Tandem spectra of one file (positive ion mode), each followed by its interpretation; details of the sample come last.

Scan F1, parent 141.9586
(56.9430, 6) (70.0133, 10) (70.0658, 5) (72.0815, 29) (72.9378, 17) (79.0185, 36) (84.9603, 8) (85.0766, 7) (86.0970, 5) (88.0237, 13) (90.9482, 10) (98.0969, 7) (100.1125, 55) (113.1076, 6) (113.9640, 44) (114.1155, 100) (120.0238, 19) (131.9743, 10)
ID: Reads as iron adduct ion (FeC3H4NO2+). A better scan would help confirm this. Elutes at 234 s.

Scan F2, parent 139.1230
(56.9430, 3) (56.9656, 16) (70.0658, 11)(C4H8N+ (loss of C4H7N)) (72.0814, 3)(C4H10N+ (loss of C4H5N)) (72.9378, 6) (74.0971, 38)(C4H12N+ (loss of C4H3N)) (81.0341, 3) (97.0652, 4) (97.0764, 7)(C5H9N2+ (loss of C3H6)) (98.0969, 10)(C6H12N+ (loss of C2H3N)) (98.9617, 3) (98.9844, 5) (111.0920, 5)(C6H11N2+ (loss of C2H4)) (111.9686, 5) (112.0999, 3) (112.9671, 3) (113.9640, 14) (116.9720, 9) (124.1122, 3) (125.1076, 3)(C7H13N2+ (loss of CH2)) (131.9744, 3) (139.1230, 100)(C8H15N2+ precursor)
ID: Best ion formula, uncertain: C8H15N2+. This spectrum alone may not be enough to confirm it. Elutes at 246 s.

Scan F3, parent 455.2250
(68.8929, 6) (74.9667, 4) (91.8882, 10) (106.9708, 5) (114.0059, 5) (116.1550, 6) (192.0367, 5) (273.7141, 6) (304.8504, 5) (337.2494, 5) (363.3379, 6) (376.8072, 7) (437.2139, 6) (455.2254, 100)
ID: The ion is C21H36NaO9+. A better scan would help confirm this. Elutes at 243 s.

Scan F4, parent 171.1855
(67.0550, 29)(C5H7+ (loss of C5H16N2)) (72.0815, 12)(C4H10N+ (loss of C6H13N)) (83.0860, 4)(C6H11+ (loss of C4H12N2)) (86.0970, 8)(C5H12N+ (loss of C5H11N)) (88.9531, 6) (89.0714, 5) (100.1125, 100)(C6H14N+ (loss of C4H9N)) (101.1158, 7) (109.1015, 45) (113.1076, 16)(C6H13N2+ (loss of C4H10)) (128.1436, 6)(C8H18N+ (loss of C2H5N)) (130.9665, 6) (142.1465, 55) (143.1497, 7) (148.9771, 9) (150.0141, 5) (155.1066, 9) (171.1855, 12)(C10H23N2+ precursor)
ID: Ion C10H23N2+, likely [M+H]+ of C10H22N2; structure open. Elutes at 241 s.

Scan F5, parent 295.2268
(55.0550, 34)(C4H7+) (67.0549, 61)(C5H7+) (69.0705, 44)(C5H9+) (71.0862, 49)(C5H11+) (79.0549, 37)(C6H7+) (81.0704, 100)(C6H9+) (83.0861, 43)(C6H11+) (85.1017, 42)(C6H13+) (90.9771, 47) (93.0704, 57)(C7H9+) (95.0860, 97)(C7H11+) (107.0859, 57)(C8H11+ (loss of C10H20O3)) (109.1015, 59)(C8H13+ (loss of C10H18O3)) (111.0808, 54)(C7H11O+ (loss of C11H20O2)) (121.1014, 64)(C9H13+ (loss of C9H18O3)) (133.1012, 39)(C10H13+ (loss of C8H18O3)) (135.1167, 46)(C10H15+ (loss of C8H16O3)) (149.1326, 41)(C11H17+ (loss of C7H14O3)) (151.1118, 40)(C10H15O+ (loss of C8H16O2)) (277.2158, 79) (279.2316, 88) (295.2269, 46)(C18H31O3+ precursor)
ID: Ion C18H31O3+, likely [M+H]+ of C18H30O3; structure open. Elutes at 244 s.

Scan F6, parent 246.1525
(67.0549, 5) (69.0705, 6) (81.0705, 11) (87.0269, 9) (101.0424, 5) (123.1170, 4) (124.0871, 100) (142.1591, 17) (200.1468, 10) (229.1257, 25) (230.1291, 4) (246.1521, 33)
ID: The ion is C12H24NO2S+. Elutes at 232 s.

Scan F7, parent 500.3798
(57.0344, 6)(C3H5O+) (59.0499, 100)(C3H7O+) (117.0913, 29)(C6H13O2+) (175.1331, 12)(C9H19O3+)
ID: Likely PPG (8), CC(O)COC(C)COC(C)COC(C)COC(C)COC(C)COC(C)COC(C)CO (C24H50O9, [M+NH4]+). Class: Organooxygen compounds. Elutes at 238 s.
Structure candidates for C24H50O9 [M+NH4]+, most likely first: PPG (8), CC(O)COC(C)COC(C)COC(C)COC(C)COC(C)COC(C)COC(C)CO 0.71; CC(O)COC(C)COC(C)COC(C)COCC(C)OCC(C)OCC(C)OCC(C)O 0.06; none of these 0.23

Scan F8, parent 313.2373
(67.0549, 26)(C5H7+) (69.0706, 15)(C5H9+) (74.0971, 100) (75.1005, 13) (81.0705, 25)(C6H9+) (83.0861, 10)(C6H11+) (91.0548, 10)(C7H7+) (91.8880, 12) (93.0704, 21)(C7H9+) (95.0860, 10)(C7H11+) (97.1017, 13)(C7H13+) (107.0859, 13)(C8H11+) (109.1016, 31)(C8H13+) (111.0808, 10)(C7H11O+) (121.1014, 12)(C9H13+ (loss of C9H20O4)) (128.1435, 48) (147.1166, 11)(C11H15+ (loss of C7H18O4)) (149.0597, 11)(C9H9O2+ (loss of C9H24O2)) (155.1069, 24)(C9H15O2+ (loss of C9H18O2)) (173.1170, 29)(C9H17O3+ (loss of C9H16O)) (277.2156, 23) (295.2262, 10)
ID: Ion C18H33O4+, likely [M+H]+ of C18H32O4; structure open. Elutes at 232 s.

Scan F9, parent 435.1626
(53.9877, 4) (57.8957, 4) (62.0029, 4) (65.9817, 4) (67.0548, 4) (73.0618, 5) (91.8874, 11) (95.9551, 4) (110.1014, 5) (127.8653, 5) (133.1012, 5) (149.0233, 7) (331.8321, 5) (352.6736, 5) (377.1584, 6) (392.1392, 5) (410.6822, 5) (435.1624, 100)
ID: Best ion formula, uncertain: C20H28NaO9+. A better scan would help confirm this. Elutes at 239 s.

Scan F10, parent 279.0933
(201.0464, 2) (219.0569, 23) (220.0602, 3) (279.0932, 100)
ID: Best ion formula, uncertain: C18H16OP+. Elutes at 251 s.

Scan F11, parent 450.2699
(67.0070, 5) (91.8876, 7) (97.1016, 30)(C7H13+) (107.0860, 7)(C8H11+) (107.8600, 5) (125.0962, 48)(C8H13O+) (153.0911, 11)(C9H13O2+) (165.8361, 5) (171.1017, 28)(C9H15O3+) (172.1060, 6) (185.9426, 5) (189.1120, 51)(C9H17O4+) (190.1158, 9) (227.1278, 81)(C12H19O4+) (245.1382, 100)(C12H21O5+) (246.1425, 16) (319.2389, 6) (338.6812, 6) (362.4341, 6) (397.2226, 12)(C21H33O7+ (loss of 2 H2O + NH3)) (415.2335, 25)(C21H35O8+ (loss of H2O + NH3)) (416.2370, 11)
ID: Best ion formula, uncertain: C21H40NO9+. Elutes at 240 s.

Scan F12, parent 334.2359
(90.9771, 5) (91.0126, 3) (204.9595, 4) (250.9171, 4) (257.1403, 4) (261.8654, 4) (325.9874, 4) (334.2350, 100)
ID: Best ion formula, uncertain: C18H33NNaO3+. A better scan would help confirm this. Elutes at 252 s.

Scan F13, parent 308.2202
(71.0863, 8)(C5H11+) (81.0704, 6)(C6H9+) (81.9597, 5) (84.9074, 4) (90.9769, 5) (91.8875, 5) (95.0860, 7)(C7H11+) (99.0445, 11)(C5H7O2+) (107.0858, 8)(C8H11+) (121.1012, 6)(C9H13+ (loss of C7H18NNaO3)) (130.0499, 5)(C5H8NO3+ (loss of C11H23Na)) (131.0856, 6)(C10H11+ (loss of C6H20NNaO3)) (133.1014, 6)(C10H13+ (loss of C6H18NNaO3)) (134.0965, 6)(C9H12N+ (loss of C7H19NaO3)) (149.0597, 30) (173.1324, 6)(C13H17+ (loss of C3H14NNaO3)) (188.9268, 5) (191.1664, 5)(C13H21N+•) (194.1153, 31)(C9H17NNaO2+ (loss of C7H14O)) (208.1307, 25)(C10H19NNaO2+ (loss of C6H12O)) (291.1963, 13) (308.2195, 100)(C16H31NNaO3+ precursor)
ID: Best ion formula, uncertain: C16H31NNaO3+. A better scan would help confirm this. Elutes at 243 s.
Structure candidates for C16H31NO3 [M+Na]+, most likely first: Gly-C14:0, CCCCCCCCCCCCCC(=O)NCC(=O)O 0.13; none of these 0.87

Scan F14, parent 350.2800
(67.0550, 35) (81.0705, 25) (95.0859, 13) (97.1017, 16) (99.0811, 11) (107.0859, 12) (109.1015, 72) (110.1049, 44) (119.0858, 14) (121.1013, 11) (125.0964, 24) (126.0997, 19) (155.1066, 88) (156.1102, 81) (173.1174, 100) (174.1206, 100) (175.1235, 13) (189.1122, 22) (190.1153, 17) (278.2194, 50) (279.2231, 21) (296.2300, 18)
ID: Best ion formula, uncertain: C20H36N3O2+. This spectrum alone may not be enough to confirm it. Elutes at 233 s.

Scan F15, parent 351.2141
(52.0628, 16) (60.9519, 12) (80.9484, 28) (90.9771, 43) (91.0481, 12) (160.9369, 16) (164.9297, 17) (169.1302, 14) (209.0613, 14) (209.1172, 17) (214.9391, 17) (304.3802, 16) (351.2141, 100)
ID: The ion is C18H32NaO5+. This ion alone may not settle the call. Some main peaks are unassigned, so the spectrum may be mixed. Elutes at 236 s.

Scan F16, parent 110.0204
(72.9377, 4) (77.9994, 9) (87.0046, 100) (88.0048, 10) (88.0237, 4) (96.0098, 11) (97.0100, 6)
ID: Reads as magnesium adduct ion (MgC2H4N3O+). A better scan would help confirm this. Elutes at 236 s.

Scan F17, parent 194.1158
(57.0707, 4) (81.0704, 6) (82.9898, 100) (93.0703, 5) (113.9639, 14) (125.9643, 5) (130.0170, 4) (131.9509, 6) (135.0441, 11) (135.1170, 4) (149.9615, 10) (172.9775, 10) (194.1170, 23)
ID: Likely inorganic or metal-containing ion. A better scan would help confirm this. Elutes at 251 s.

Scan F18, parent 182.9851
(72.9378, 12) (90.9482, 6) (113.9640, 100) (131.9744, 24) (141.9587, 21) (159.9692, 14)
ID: Likely inorganic or metal-containing ion. Elutes at 234 s.

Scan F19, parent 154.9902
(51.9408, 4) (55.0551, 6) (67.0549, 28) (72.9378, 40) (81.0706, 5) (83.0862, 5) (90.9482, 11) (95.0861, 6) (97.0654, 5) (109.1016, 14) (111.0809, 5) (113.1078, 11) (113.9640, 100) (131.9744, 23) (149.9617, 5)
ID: Reads as iron adduct ion (FeC4H7N2O+). Elutes at 242 s.

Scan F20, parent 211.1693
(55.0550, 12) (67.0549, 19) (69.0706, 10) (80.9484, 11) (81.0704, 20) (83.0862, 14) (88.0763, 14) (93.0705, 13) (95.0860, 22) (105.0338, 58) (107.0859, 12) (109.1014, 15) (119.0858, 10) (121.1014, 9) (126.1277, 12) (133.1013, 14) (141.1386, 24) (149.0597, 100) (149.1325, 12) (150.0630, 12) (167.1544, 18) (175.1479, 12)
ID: Ion C13H23O2+, likely [M+H]+ of C13H22O2; structure open. Elutes at 250 s.

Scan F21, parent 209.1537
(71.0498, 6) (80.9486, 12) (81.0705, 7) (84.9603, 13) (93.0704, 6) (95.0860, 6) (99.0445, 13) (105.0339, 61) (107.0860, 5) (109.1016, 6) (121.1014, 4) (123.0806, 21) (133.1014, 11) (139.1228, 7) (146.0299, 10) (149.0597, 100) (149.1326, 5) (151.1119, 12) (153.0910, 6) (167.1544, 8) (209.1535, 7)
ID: Best ion formula, uncertain: C13H21O2+. Some main peaks are unassigned, so the spectrum may be mixed. Elutes at 239 s.

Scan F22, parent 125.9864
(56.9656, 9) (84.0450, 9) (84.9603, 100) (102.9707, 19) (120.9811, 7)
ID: Reads as calcium adduct ion (CaC3H4NO2+). Elutes at 236 s.

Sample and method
Organism or sample type: Homo sapiens
MS platform: Q Exactive
Study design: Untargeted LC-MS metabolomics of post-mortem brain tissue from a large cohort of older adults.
Sample: material: brain tissue
Project: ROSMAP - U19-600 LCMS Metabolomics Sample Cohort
